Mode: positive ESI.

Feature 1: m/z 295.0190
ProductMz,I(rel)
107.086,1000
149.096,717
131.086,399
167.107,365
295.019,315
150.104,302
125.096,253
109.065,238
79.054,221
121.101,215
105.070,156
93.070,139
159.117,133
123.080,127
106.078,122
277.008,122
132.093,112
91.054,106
Mass differences fit H2O to 277.008. Fragments with one fitting formula: 93.070 C7H9+, 91.054 C7H7+, 79.054 C6H7+. Eluted at 6.2 min.

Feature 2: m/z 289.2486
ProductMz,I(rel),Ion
116.107,1000,C6H14NO+
98.096,505,C6H12N+
214.180,246,C12H24NO2+ loss of C3H9NO
289.249,170,C15H33N2O3+ precursor
130.159,30,
81.070,21,
149.096,17,
156.138,13,
Ion C15H33N2O3+, likely [M+H]+ of C15H32N2O3; structure open. Estimated probability 0.87. Eluted at 6.7 min.

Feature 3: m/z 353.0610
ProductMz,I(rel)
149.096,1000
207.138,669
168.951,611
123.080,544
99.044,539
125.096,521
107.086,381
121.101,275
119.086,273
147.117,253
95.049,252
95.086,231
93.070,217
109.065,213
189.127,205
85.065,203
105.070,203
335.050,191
Mass differences fit H2O to 335.050. Fragments with one fitting formula: 149.096 C10H13O+, 147.117 C11H15+, 125.096 C8H13O+, 123.080 C8H11O+, 121.101 C9H13+, 119.086 C9H11+, 109.065 C7H9O+, 107.086 C8H11+, 105.070 C8H9+, 99.044 C5H7O2+, 95.086 C7H11+, 95.049 C6H7O+, 93.070 C7H9+, 85.065 C5H9O+. Eluted at 6.5 min.

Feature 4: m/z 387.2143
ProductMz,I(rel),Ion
89.060,1000,C4H9O2+
275.089,932,C8H20O8P+
220.170,895,
325.212,625,
125.000,377,C2H6O4P+
133.086,274,C6H13O3+
81.070,201,C6H9+
95.086,196,C7H11+
169.026,191,C4H10O5P+
177.112,167,C8H17O4+
106.050,136,
121.101,119,C9H13+
88.039,115,
177.164,102,C13H21+
98.984,94,H4O4P+
138.091,76,
135.117,56,C10H15+
187.037,47,C4H12O6P+
Ion formula probably C16H36O8P+. Estimated probability 0.64. Eluted at 6.5 min.
Ranked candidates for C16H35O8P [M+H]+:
bis[2-(2-butoxyethoxy)ethyl] hydrogen phosphate, CCCCOCCOCCOP(=O)(O)OCCOCCOCCCC: 0.11
CCCCCCCCOCCOCCOCCOCCOP(=O)(O)O (in silico): 0.09
none of these: 0.80

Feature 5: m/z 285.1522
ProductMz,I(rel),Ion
285.152,1000,C15H25O3S+ precursor
141.091,963,C8H13O2+
267.141,721,C15H23O2S+ loss of H2O
123.080,461,C8H11O+
109.101,431,C8H13+
95.086,381,C7H11+
107.086,338,C8H11+
133.101,337,C10H13+
217.159,323,C15H21O+ loss of H4O2S
121.101,311,C9H13+
145.101,296,C11H13+
147.117,294,C11H15+
149.096,284,C10H13O+
119.086,276,C9H11+
97.065,272,C6H9O+
123.117,253,C9H15+
137.096,243,C9H13O+
173.133,242,C13H17+
Composition C15H25O3S+; not identified further. This scan alone may not settle the call. Estimated probability 0.96. Eluted at 6.6 min.

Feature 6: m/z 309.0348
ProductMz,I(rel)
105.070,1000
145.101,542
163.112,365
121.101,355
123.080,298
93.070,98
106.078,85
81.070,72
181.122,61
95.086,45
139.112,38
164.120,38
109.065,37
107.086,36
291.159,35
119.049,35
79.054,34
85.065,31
Fragments with one fitting formula: 105.070 C8H9+, 93.070 C7H9+, 81.070 C6H9+. Eluted at 6.4 min.

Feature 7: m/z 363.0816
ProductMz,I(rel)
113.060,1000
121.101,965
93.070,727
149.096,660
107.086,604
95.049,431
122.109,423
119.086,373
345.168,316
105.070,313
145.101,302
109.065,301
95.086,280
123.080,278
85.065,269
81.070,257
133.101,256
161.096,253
Fragments with one fitting formula: 149.096 C10H13O+, 145.101 C11H13+, 133.101 C10H13+, 123.080 C8H11O+, 121.101 C9H13+, 119.086 C9H11+, 113.060 C6H9O2+, 109.065 C7H9O+, 107.086 C8H11+, 105.070 C8H9+, 95.086 C7H11+, 95.049 C6H7O+, 93.070 C7H9+, 85.065 C5H9O+, 81.070 C6H9+. Formula candidates: C12H21NaO9P+ (score 0.15, explains 96%). Eluted at 6.6 min.

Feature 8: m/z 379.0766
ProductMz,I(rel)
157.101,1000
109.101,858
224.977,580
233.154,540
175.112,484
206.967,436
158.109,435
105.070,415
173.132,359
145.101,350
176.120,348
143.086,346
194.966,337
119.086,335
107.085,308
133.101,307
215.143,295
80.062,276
Fragments with one fitting formula: 173.132 C13H17+, 157.101 C12H13+, 145.101 C11H13+, 143.086 C11H11+, 133.101 C10H13+, 119.086 C9H11+, 109.101 C8H13+, 107.085 C8H11+, 105.070 C8H9+. Formula candidates: C16H20BrN4O2+ (score 0.45, explains 85%); C19H20ClO4S+ (score 0.42, explains 94%). Eluted at 6.3 min.

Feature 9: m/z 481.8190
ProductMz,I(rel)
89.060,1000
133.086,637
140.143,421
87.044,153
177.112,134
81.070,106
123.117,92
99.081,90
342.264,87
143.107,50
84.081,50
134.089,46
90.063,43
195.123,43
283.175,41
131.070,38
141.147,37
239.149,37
Fragments with one fitting formula: 143.107 C8H15O2+, 140.143 C9H18N+, 133.086 C6H13O3+, 123.117 C9H15+, 99.081 C6H11O+, 89.060 C4H9O2+, 87.044 C4H7O2+, 81.070 C6H9+. Possible markers: 133.086 (polyethylene glycol unit), 89.060 (polyethylene glycol unit). Eluted at 6.3 min.

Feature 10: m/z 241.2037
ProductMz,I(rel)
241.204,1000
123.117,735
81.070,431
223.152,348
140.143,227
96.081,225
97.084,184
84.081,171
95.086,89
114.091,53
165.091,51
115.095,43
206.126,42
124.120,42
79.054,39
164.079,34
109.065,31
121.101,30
Fragments with one fitting formula: 140.143 C9H18N+, 114.091 C6H12NO+, 96.081 C6H10N+, 84.081 C5H10N+. Possible markers: 84.081 (lysine or pipecolate immonium). Eluted at 6.4 min.

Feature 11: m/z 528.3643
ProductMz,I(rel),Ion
154.123,1000,C9H16NO+
171.149,863,C9H19N2O+
341.244,543,C18H33N2O4+
323.233,259,C18H31N2O3+
305.223,116,C18H29N2O2+
170.118,62,C9H16NO2+
306.207,61,C18H28NO3+
153.139,55,C9H17N2+
103.039,49,C4H7O3+
109.101,48,C8H13+
99.044,48,C5H7O2+
172.133,48,C9H18NO2+
324.217,39,
89.060,35,
133.086,28,
137.096,28,
168.138,24,
215.128,23,
Ion C27H50N3O7+, likely [M+H]+ of C27H49N3O7; structure open. This scan alone may not settle the call. Estimated probability 0.78. Eluted at 6.7 min.

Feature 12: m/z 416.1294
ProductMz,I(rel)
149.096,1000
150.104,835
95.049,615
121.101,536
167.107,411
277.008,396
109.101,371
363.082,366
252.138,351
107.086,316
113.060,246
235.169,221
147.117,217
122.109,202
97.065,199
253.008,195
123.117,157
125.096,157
Fragments with one fitting formula: 167.107 C10H15O2+, 149.096 C10H13O+, 147.117 C11H15+, 125.096 C8H13O+, 123.117 C9H15+, 121.101 C9H13+, 113.060 C6H9O2+, 109.101 C8H13+, 107.086 C8H11+, 97.065 C6H9O+, 95.049 C6H7O+. Eluted at 6.6 min.

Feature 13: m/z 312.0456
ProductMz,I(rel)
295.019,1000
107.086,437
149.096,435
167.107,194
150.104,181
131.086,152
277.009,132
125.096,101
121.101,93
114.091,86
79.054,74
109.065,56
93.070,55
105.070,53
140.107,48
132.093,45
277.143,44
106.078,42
Mass differences fit NH3 to 295.019, H2O + NH3 to 277.009. Fragments with one fitting formula: 109.065 C7H9O+, 107.086 C8H11+, 105.070 C8H9+, 93.070 C7H9+, 79.054 C6H7+. Formula candidates: C13H15NO4PS+ (score 0.46, explains 94%); C14H15ClNO3S+ (score 0.39, explains 94%). Eluted at 6.3 min.

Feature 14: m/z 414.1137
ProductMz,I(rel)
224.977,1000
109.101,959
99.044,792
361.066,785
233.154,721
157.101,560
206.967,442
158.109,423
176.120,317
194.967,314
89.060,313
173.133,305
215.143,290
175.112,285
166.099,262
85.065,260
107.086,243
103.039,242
Fragments with one fitting formula: 173.133 C13H17+, 157.101 C12H13+, 109.101 C8H13+, 107.086 C8H11+, 103.039 C4H7O3+, 99.044 C5H7O2+, 89.060 C4H9O2+, 85.065 C5H9O+. Possible markers: 89.060 (polyethylene glycol unit). Formula candidates: C19H25ClNO5S+ (score 0.11, explains 100%). Eluted at 6.2 min.

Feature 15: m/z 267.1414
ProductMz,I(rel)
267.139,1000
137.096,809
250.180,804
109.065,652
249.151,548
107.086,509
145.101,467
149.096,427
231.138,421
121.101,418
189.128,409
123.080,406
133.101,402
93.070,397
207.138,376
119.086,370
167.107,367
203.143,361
Fragments with one fitting formula: 167.107 C10H15O2+, 149.096 C10H13O+, 145.101 C11H13+, 137.096 C9H13O+, 133.101 C10H13+, 123.080 C8H11O+, 121.101 C9H13+, 119.086 C9H11+, 109.065 C7H9O+, 107.086 C8H11+, 93.070 C7H9+. Eluted at 6.6 min.

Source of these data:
Source given for the study: environmental samples
MS platform: Q Exactive
Study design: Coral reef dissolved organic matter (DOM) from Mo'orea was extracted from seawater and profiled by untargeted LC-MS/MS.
Setting: coral reef, Mo'orea
Method: Q Exactive LC-MS/MS, PPL extract
Material: seawater DOM (PPL extract)
Project: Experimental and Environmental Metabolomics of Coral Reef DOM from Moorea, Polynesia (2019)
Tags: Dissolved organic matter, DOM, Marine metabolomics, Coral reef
